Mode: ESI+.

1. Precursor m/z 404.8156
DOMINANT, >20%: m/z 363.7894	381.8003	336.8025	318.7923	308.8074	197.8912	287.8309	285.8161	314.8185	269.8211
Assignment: Likely inorganic or metal-containing ion. Estimated probability 0.80. RT 6.3 min.

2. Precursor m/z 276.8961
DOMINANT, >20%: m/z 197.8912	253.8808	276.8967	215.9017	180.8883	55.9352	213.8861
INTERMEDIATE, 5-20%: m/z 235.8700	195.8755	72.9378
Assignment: Likely inorganic or metal-containing ion. Estimated probability 0.80. RT 6.3 min.

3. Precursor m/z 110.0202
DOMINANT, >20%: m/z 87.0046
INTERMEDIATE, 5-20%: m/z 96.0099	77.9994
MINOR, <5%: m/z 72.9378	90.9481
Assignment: Probably not a sample metabolite as such: magnesium adduct ion, MgC2H4N3O+. Estimated probability 0.92. RT 6.3 min.

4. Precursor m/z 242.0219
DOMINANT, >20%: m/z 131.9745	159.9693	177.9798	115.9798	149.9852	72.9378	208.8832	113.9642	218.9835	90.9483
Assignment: Likely inorganic or metal-containing ion. Estimated probability 0.80. RT 6.4 min.

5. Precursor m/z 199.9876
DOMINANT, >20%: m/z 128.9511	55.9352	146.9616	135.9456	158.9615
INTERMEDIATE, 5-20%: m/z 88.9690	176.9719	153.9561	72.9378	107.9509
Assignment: Likely inorganic or metal-containing ion. Estimated probability 0.80. RT 6.3 min.

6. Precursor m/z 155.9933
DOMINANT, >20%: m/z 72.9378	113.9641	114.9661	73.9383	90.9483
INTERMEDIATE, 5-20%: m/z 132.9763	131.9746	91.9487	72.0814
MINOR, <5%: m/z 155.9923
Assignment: Likely inorganic or metal-containing ion. Estimated probability 0.80. RT 6.3 min.

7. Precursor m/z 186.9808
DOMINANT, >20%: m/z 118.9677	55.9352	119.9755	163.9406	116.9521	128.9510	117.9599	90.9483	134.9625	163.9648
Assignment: Likely inorganic or metal-containing ion. Estimated probability 0.80. RT 6.4 min.

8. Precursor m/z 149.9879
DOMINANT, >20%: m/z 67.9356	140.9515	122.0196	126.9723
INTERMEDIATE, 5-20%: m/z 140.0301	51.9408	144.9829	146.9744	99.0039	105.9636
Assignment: Likely inorganic or metal-containing ion. Estimated probability 0.80. RT 6.4 min.

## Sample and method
Organism or sample type: Mus musculus
Acquired on: Q Exactive Plus
Material: lung tissue
Extract: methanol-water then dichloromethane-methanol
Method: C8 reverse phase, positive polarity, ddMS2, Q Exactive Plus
Treatment: influenza A virus infection
Health: influenza
Latitude and longitude as deposited: 35.19 N, 97.44 W
Project: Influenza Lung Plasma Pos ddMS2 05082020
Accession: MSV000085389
